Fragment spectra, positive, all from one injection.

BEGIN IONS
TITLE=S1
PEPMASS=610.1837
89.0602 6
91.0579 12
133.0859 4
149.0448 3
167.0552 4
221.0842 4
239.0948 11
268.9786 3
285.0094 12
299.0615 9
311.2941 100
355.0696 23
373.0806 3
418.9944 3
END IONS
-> Reads as siloxane background ion. This scan alone may not settle the call. It comes off at 709 s.

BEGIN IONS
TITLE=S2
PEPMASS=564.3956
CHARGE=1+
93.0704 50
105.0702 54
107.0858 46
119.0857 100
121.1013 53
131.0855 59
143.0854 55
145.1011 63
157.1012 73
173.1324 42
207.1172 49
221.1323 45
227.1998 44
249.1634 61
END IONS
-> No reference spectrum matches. No confident formula. Small ions: 157.1012 C12H13+, 145.1011 C11H13+, 143.0854 C11H11+, 131.0855 C10H11+, 121.1013 C9H13+, 119.0857 C9H11+, 105.0702 C8H9+, 93.0704 C7H9+. It comes off at 709 s.

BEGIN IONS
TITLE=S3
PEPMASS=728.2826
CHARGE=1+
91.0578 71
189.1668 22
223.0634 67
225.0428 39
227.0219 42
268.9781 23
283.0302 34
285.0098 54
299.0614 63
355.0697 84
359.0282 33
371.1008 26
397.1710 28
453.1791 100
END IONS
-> Reads as siloxane background ion. It comes off at 710 s.

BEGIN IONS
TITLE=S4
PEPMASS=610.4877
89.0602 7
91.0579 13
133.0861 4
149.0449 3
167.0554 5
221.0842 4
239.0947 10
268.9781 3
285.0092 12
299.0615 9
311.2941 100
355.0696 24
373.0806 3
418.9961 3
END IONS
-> Composition C32H68NO9+; not identified further. It comes off at 711 s.

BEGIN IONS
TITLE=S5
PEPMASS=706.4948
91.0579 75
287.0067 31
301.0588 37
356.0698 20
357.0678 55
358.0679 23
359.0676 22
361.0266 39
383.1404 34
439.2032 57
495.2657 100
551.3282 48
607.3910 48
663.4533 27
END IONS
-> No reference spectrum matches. No confident formula. It comes off at 711 s.

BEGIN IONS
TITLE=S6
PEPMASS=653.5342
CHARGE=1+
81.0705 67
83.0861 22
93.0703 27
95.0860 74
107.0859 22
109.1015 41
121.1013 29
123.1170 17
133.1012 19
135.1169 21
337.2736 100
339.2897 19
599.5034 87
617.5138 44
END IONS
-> Tentative composition C39H73O7+. It comes off at 712 s.

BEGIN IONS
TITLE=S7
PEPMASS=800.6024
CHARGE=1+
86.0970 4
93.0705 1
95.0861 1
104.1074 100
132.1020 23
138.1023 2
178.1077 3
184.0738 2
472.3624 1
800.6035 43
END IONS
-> Tentative composition C48H82NO8+. It comes off at 714 s.

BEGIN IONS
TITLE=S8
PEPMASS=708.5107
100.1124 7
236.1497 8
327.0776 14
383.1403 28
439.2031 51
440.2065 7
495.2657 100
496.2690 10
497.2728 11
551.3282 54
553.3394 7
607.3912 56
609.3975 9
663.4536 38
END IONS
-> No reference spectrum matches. No confident formula. Mass differences fit C2H7N to 663.4536. Small ions: 100.1124 C6H14N+. It comes off at 714 s.

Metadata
Source given for the study: environmental samples
Mass spectrometer: Q Exactive
Preparation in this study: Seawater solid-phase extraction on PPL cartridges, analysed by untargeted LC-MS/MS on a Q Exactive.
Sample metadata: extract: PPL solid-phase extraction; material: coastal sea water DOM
Study: Coastla Survey from Algoa Bay South Africa
Tags: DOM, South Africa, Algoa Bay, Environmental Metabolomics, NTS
